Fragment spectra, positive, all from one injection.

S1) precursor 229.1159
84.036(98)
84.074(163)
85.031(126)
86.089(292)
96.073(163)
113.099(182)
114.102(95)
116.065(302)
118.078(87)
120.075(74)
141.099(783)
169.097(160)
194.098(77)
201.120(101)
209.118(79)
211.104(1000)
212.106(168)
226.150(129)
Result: Ion formula probably C8H18N2NaO4+. Confidence 0.55. Retention time: 1.2 min.
Peak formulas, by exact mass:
211.104: C8H16N2NaO3+ loss of H2O
201.120: C7H18N2NaO3+ loss of CO
169.097: C8H13N2O2+ loss of H5NaO2
141.099: C5H14N2NaO+ loss of C3H4O3

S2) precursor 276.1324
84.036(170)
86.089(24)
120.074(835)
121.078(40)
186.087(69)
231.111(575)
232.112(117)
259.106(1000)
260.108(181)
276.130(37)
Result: Ion formula probably C14H18N3O3+. Confidence 0.54. Retention time: 1.2 min.
Ranked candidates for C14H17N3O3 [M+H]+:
Cyclo(S-Phe-S-Gln), NC(=O)CCC1NC(=O)C(Cc2ccccc2)NC1=O (0.45)
none of these (0.55)
Peak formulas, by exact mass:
259.106: C14H15N2O3+ loss of NH3
231.111: C13H15N2O2+ loss of CH3NO
186.087: C7H12N3O3+ loss of C7H6

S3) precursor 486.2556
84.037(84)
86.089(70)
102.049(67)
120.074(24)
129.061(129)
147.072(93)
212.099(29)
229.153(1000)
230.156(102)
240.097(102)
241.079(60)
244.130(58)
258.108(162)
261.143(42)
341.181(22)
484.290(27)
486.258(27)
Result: Ion formula probably C21H36N5O8+. Confidence 0.78. Retention time: 1.2 min.
Peak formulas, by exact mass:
486.258: C21H36N5O8+ (precursor)
261.143: C11H21N2O5+
258.108: C10H16N3O5+
244.130: C10H18N3O4+
240.097: C10H14N3O4+

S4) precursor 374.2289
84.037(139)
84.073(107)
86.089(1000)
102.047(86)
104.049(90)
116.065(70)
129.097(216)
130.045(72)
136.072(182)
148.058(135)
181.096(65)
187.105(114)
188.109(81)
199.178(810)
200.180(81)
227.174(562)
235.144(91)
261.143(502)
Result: C17H32N3O6+; most likely C17H31N3O6 as [M+H]+. No structure assigned. Much of the strong signal is not assigned to this ion. Retention time: 1.3 min.

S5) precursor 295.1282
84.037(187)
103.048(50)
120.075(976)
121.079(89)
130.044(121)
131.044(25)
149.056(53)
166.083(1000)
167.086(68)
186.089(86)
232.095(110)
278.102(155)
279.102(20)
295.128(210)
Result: Tentatively Glutamylphenylalanine, NC(CCC(=O)NC(Cc1ccccc1)C(=O)O)C(=O)O (C14H18N2O5, [M+H]+). Retention time: 1.3 min.

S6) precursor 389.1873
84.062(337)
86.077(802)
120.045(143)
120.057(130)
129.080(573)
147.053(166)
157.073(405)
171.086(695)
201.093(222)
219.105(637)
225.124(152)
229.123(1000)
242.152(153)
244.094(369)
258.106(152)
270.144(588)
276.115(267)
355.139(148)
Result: Fragments with one fitting formula: 171.086 C6H11N4O2+. Formula: undetermined. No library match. Retention time: 1.4 min.

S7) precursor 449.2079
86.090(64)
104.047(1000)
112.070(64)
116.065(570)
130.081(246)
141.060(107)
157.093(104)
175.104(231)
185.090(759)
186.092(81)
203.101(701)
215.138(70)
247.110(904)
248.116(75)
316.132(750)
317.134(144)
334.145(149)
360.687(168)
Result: [M+H]+ of C18H32N4O7S; a weak lead is CSCCC(NC(=O)C(NC(=O)C(N)C(C)O)C(C)O)C(=O)N1CCCC1C(=O)O or something close to it. Confidence 0.58. Retention time: 1.5 min.
Ranked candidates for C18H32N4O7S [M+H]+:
CSCCC(NC(=O)C(NC(=O)C(N)C(C)O)C(C)O)C(=O)N1CCCC1C(=O)O (0.58)
none of these (0.42)
Peak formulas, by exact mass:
316.132: C13H22N3O4S+ loss of C5H11NO3
247.110: C10H19N2O3S+
215.138: C10H19N2O3+
203.101: C8H15N2O4+

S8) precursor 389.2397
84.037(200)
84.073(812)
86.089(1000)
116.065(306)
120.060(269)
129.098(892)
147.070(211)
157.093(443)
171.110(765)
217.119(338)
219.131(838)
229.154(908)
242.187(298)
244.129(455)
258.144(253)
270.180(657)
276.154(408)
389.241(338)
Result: Composition C17H33N4O6+; not identified further. This scan alone may not settle the call. Retention time: 1.5 min.

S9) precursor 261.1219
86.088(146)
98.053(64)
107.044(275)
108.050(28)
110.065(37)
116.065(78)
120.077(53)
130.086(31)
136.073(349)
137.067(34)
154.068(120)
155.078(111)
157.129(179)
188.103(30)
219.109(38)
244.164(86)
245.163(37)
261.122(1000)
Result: Ion formula probably C14H17N2O3+. This scan alone may not settle the call. Retention time: 1.5 min.

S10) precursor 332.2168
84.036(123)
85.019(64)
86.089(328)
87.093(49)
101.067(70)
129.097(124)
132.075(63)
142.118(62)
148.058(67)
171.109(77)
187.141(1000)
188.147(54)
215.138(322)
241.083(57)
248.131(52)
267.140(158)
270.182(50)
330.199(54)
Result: Ion formula probably C15H30N3O5+. This scan alone may not settle the call. Retention time: 1.6 min.

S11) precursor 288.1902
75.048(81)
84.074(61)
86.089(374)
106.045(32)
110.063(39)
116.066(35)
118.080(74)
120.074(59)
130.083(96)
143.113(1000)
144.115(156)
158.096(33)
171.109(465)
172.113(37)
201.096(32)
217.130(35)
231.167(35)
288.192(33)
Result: C13H26N3O4+; most likely C13H25N3O4 as [M+H]+. No structure assigned. Much of the strong signal is not assigned to this ion. Retention time: 1.6 min.

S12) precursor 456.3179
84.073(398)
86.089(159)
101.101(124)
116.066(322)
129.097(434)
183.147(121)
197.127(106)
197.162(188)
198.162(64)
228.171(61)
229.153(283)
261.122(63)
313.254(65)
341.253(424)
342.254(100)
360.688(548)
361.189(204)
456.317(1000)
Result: Ion formula probably C22H42N5O5+. This scan alone may not settle the call. Retention time: 1.6 min.

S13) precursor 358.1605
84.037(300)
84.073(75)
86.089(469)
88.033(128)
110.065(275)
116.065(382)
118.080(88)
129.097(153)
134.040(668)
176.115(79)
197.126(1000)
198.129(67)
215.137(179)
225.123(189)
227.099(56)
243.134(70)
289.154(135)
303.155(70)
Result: Ion formula probably C15H24N3O7+. The call may need more than this one scan. Much of the strong signal is not assigned to this ion. Retention time: 1.6 min.

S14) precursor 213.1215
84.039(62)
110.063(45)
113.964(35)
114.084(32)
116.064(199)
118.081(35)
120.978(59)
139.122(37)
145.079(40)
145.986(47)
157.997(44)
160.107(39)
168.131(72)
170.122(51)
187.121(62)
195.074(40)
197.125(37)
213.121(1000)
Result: Losses from the precursor: C2H2O3 to 139.122. Formula: undetermined. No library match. Retention time: 1.7 min.

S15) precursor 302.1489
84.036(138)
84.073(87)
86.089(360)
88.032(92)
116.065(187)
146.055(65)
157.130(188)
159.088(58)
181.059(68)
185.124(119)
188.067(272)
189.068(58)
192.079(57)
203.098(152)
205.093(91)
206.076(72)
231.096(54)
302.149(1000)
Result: Composition C16H20N3O3+; not identified further. This scan alone may not settle the call. Much of the strong signal is not assigned to this ion. Retention time: 1.7 min.

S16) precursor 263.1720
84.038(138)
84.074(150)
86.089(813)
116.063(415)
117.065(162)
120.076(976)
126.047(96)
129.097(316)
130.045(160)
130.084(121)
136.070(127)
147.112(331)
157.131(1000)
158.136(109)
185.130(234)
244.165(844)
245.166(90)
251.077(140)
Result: Fragments with one fitting formula: 147.112 C6H15N2O2+. Formula: undetermined. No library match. Retention time: 1.7 min.

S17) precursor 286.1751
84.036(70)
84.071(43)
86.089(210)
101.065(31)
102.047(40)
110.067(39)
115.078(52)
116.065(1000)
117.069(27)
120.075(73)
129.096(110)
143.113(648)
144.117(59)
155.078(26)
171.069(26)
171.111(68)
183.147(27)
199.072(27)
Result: Ion formula probably C13H24N3O4+. Much of the strong signal is not assigned to this ion. Retention time: 1.7 min.

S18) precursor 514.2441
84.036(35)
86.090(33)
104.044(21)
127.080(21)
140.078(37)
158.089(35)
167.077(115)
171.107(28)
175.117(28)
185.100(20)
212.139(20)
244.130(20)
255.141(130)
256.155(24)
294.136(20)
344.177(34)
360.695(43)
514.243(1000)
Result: C21H36N7O6S+; most likely C21H35N7O6S as [M+H]+. No structure assigned. This scan alone may not settle the call. Confidence 0.74. Retention time: 1.7 min.
Peak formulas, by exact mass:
514.243: C21H36N7O6S+ (precursor)
344.177: C19H26N3OS+ loss of C2H10N4O5
212.139: C10H18N3O2+
185.100: C10H17OS+

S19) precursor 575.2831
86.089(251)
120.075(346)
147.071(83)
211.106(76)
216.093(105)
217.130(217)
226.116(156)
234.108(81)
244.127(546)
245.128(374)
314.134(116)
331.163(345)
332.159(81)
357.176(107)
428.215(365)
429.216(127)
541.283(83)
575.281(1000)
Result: Likely NC(=O)CCC(NC(=O)C1CCCN1C(=O)C1CCCN1C(=O)C(N)Cc1ccccc1)C(=O)NC(CO)C(=O)O or a close isomer (C27H38N6O8, [M+H]+). Likely class: Polypeptides. Confidence 0.71. Retention time: 1.8 min.
Ranked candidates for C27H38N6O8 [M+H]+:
NC(=O)CCC(NC(=O)C1CCCN1C(=O)C1CCCN1C(=O)C(N)Cc1ccccc1)C(=O)NC(CO)C(=O)O (0.71)
none of these (0.29)
Peak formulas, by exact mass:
575.281: C27H39N6O8+ (precursor)
357.176: C15H25N4O6+
332.159: C17H22N3O4+
314.134: C13H20N3O6+
245.128: C14H17N2O2+
234.108: C8H16N3O5+
211.106: C10H15N2O3+

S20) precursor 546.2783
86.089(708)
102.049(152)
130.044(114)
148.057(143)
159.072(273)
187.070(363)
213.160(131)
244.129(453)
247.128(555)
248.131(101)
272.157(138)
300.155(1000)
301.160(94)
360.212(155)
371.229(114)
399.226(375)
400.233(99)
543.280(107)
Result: C23H40N5O10+; most likely C23H39N5O10 as [M+H]+. No structure assigned. This scan alone may not settle the call. Confidence 0.92. Retention time: 1.8 min.
Peak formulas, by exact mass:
360.212: C16H30N3O6+ loss of C7H10N2O4
300.155: C13H22N3O5+
272.157: C7H22N5O6+
247.128: C10H19N2O5+
244.129: C10H18N3O4+
213.160: C11H21N2O2+

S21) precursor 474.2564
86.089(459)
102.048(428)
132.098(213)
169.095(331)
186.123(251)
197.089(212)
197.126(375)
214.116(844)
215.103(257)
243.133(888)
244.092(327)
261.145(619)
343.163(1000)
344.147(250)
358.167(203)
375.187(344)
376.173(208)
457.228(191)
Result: Losses from the precursor: NH3 to 457.228. Formula: undetermined. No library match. Retention time: 1.8 min.

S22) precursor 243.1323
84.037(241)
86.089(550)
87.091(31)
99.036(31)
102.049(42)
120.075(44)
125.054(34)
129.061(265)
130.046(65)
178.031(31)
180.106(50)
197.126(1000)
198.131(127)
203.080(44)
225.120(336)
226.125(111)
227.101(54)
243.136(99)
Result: Composition C11H19N2O4+; not identified further. This scan alone may not settle the call. Retention time: 1.9 min.

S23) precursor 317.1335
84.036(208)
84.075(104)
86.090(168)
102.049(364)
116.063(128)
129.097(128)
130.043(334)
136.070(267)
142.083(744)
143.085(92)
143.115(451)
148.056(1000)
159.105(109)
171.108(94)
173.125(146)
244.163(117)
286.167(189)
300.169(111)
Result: Ion formula probably C13H21N2O7+. The call may need more than this one scan. Much of the strong signal is not assigned to this ion. Retention time: 1.9 min.

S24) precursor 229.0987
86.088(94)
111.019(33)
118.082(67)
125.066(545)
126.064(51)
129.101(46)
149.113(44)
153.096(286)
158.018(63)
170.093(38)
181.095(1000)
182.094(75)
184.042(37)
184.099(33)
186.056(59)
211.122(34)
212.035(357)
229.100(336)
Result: Composition C10H17N2O2S+; not identified further. This scan alone may not settle the call. Much of the strong signal is not assigned to this ion. Retention time: 1.9 min.

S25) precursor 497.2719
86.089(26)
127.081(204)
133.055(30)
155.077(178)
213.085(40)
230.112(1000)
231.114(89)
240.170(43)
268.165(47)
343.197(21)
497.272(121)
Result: [M+H]+ of C22H36N6O7; a weak lead is CCC(C)C(NC(=O)C1CCCN1C(=O)CN)C(=O)N1CCCC1C(=O)NC(CC(N)=O)C(=O)O or something close to it. Confidence 0.52. Retention time: 1.9 min.
Ranked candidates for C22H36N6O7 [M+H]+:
CCC(C)C(NC(=O)C1CCCN1C(=O)CN)C(=O)N1CCCC1C(=O)NC(CC(N)=O)C(=O)O (0.30)
CC(C)CC(NC(=O)C1CCCN1C(=O)CN)C(=O)N1CCCC1C(=O)NC(CC(N)=O)C(=O)O (in silico) (0.10)
none of these (0.60)
Peak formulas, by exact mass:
497.272: C22H37N6O7+ (precursor)
268.165: C13H22N3O3+
240.170: C12H22N3O2+

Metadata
Study organism: Homo sapiens
MS platform: maXis
Preparation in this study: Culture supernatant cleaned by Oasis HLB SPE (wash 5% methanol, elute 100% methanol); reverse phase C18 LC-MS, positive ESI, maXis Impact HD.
Extract: SPE, 100% methanol elution
Medium: tryptic soy broth
Strain: Staphylococcus epidermidis E13A
Setting: aerobic
Method: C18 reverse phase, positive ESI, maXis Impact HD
Material: culture supernatant
Study: HMP cultures full set
